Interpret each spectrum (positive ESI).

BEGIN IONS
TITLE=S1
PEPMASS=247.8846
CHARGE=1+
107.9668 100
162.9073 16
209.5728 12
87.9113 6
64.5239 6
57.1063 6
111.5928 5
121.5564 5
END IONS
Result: Likely inorganic or metal-containing ion. This scan alone may not settle the call. Retention time: 1432 s. Energy setting: 30.

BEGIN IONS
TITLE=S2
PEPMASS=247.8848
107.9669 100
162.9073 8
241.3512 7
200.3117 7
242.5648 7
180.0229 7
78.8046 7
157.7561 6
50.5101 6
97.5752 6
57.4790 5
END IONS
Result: Likely inorganic or metal-containing ion. Retention time: 1442 s. Energy setting: 30.

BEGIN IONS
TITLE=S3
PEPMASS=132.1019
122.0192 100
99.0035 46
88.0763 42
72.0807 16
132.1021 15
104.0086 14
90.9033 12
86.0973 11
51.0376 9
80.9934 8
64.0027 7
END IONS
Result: Ion C6H14NO2+, likely [M+H]+ of C6H13NO2; structure open. Much of the strong signal is not assigned to this ion. The spectrum may be mixed. Retention time: 1443 s. Energy setting: 30.

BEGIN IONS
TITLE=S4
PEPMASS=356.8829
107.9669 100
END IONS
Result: Likely inorganic or metal-containing ion. Retention time: 1460 s. Energy setting: 30.

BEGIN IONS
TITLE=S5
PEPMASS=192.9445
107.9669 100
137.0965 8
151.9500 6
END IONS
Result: Likely inorganic or metal-containing ion. This scan alone may not settle the call. Retention time: 1464 s. Energy setting: 30.

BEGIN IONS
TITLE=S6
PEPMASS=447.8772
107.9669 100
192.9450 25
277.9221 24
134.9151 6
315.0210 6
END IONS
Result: Reads as salt cluster ion (N5O15Na6+). Retention time: 1464 s. Energy setting: 30.

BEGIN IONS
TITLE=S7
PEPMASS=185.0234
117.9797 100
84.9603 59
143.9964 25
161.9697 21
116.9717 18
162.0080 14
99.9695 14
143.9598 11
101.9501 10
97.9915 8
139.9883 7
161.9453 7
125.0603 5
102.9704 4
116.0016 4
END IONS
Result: Likely inorganic or metal-containing ion. The spectrum may be mixed. Retention time: 1495 s. Energy setting: 30.

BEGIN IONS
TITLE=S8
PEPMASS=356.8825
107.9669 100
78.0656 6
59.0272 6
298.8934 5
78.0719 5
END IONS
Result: Likely inorganic or metal-containing ion. Retention time: 1505 s. Energy setting: 30.

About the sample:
Instrument: Thermo Q Exactive Orbitrap
Run type: pooled QC
Sample: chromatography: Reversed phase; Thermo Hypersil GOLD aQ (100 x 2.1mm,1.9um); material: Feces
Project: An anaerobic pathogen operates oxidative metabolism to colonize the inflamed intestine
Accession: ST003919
